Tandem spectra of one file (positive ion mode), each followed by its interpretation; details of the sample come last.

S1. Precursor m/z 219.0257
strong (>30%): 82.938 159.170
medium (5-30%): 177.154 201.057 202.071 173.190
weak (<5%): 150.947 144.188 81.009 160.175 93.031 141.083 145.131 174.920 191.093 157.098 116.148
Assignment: Reads as inorganic or metal-containing ion. This scan alone may not settle the call. Confidence 0.78. Retention 125 s.

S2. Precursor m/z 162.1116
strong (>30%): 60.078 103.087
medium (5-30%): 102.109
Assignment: Best ion formula, uncertain: C7H16NO3+. This scan alone may not settle the call. Some main peaks are unassigned, so the spectrum may be mixed. Retention 132 s.

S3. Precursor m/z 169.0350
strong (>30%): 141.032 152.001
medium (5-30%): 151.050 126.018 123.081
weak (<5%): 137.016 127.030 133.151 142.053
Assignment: The ion is C5H5N4O3+. This scan alone may not settle the call. Some main peaks are unassigned, so the spectrum may be mixed. Retention 237 s.

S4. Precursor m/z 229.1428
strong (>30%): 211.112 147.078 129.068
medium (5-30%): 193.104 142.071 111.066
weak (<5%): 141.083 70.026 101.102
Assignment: Best ion formula, uncertain: C12H21O4+. This scan alone may not settle the call. Some main peaks are unassigned, so the spectrum may be mixed. Retention 289 s.

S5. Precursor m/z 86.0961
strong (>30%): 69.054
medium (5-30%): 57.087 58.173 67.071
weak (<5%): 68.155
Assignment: Best ion formula, uncertain: C5H12N+. This scan alone may not settle the call. Some main peaks are unassigned, so the spectrum may be mixed. Retention 300 s.

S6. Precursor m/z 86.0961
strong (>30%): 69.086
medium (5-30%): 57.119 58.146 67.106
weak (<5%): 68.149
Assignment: Best ion formula, uncertain: C5H12N+. This scan alone may not settle the call. Some main peaks are unassigned, so the spectrum may be mixed. Retention 302 s.

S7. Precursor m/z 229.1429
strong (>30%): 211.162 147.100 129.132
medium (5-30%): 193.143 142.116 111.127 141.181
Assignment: Best ion formula, uncertain: C12H21O4+. This scan alone may not settle the call. Some main peaks are unassigned, so the spectrum may be mixed. Retention 314 s.

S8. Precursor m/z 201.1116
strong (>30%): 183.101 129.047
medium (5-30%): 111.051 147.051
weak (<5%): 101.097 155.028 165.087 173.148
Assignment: Best ion formula, uncertain: C10H17O4+. This scan alone may not settle the call. Some main peaks are unassigned, so the spectrum may be mixed. Retention 329 s.

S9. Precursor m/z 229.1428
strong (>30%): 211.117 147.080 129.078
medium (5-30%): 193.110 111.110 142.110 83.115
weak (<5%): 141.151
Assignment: Best ion formula, uncertain: C12H21O4+. This scan alone may not settle the call. Some main peaks are unassigned, so the spectrum may be mixed. Retention 353 s.

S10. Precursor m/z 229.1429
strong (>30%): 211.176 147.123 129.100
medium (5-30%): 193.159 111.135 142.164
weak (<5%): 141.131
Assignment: Best ion formula, uncertain: C12H21O4+. This scan alone may not settle the call. Some main peaks are unassigned, so the spectrum may be mixed. Retention 387 s.

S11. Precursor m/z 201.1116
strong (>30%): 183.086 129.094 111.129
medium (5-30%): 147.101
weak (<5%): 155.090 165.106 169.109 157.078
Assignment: Best ion formula, uncertain: C10H17O4+. This scan alone may not settle the call. Some main peaks are unassigned, so the spectrum may be mixed. Retention 392 s.

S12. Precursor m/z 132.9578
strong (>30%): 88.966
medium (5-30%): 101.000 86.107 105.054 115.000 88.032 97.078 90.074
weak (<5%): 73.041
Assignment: Reads as inorganic or metal-containing ion. This scan alone may not settle the call. Confidence 0.67. Retention 450 s.

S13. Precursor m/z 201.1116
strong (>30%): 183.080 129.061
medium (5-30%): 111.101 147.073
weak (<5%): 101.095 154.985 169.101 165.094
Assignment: Best ion formula, uncertain: C10H17O4+. This scan alone may not settle the call. Some main peaks are unassigned, so the spectrum may be mixed. Retention 459 s.

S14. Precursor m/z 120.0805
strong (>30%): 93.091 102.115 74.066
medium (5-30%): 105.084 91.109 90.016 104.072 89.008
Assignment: Best ion formula, uncertain: C8H10N+. This scan alone may not settle the call. Some main peaks are unassigned, so the spectrum may be mixed. Retention 475 s.

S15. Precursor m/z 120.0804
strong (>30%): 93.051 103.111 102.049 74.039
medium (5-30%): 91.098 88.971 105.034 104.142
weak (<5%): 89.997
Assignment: Best ion formula, uncertain: C8H10N+. This scan alone may not settle the call. Some main peaks are unassigned, so the spectrum may be mixed. Retention 501 s.

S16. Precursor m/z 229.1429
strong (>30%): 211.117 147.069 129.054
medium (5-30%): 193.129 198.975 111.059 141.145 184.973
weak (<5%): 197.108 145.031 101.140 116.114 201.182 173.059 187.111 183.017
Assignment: Best ion formula, uncertain: C12H21O4+. This scan alone may not settle the call. Some main peaks are unassigned, so the spectrum may be mixed. Retention 512 s.

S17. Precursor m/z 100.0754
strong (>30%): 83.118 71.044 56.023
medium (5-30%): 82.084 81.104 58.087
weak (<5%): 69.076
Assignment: Best ion formula, uncertain: C5H10NO+. Some main peaks are unassigned, so the spectrum may be mixed. Retention 518 s.

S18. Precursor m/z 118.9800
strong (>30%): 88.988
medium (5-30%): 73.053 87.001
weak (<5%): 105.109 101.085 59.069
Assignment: Reads as inorganic or metal-containing ion. This scan alone may not settle the call. Confidence 0.78. Retention 523 s.

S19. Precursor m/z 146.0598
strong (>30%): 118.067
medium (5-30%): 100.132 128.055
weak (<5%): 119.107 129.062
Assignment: Best ion formula, uncertain: C9H8NO+. This scan alone may not settle the call. Retention 544 s.

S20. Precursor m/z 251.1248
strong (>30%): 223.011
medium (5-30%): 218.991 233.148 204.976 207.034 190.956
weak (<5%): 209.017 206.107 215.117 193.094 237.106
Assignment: Best ion formula, uncertain: C12H20NaO4+. This ion alone may not settle the call. Some main peaks are unassigned, so the spectrum may be mixed. Retention 551 s.

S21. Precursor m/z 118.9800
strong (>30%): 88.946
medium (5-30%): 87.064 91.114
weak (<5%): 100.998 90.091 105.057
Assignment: Reads as inorganic or metal-containing ion. This scan alone may not settle the call. Confidence 0.78. Retention 552 s.

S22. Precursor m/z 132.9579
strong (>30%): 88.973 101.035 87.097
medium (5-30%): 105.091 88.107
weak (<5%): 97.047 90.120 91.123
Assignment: Reads as inorganic or metal-containing ion. This scan alone may not settle the call. Confidence 0.67. Retention 553 s.

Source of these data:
Species: Homo sapiens
Mass spectrometer: LTQ Orbitrap Velos (Thermo Scientific)
Preparation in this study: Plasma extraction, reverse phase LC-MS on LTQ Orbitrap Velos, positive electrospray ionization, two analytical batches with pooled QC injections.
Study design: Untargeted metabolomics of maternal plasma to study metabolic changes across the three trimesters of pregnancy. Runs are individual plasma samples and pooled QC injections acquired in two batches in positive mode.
Material: maternal plasma
Title: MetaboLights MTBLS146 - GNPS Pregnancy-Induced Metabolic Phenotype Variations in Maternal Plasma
Tags: Homo sapiens
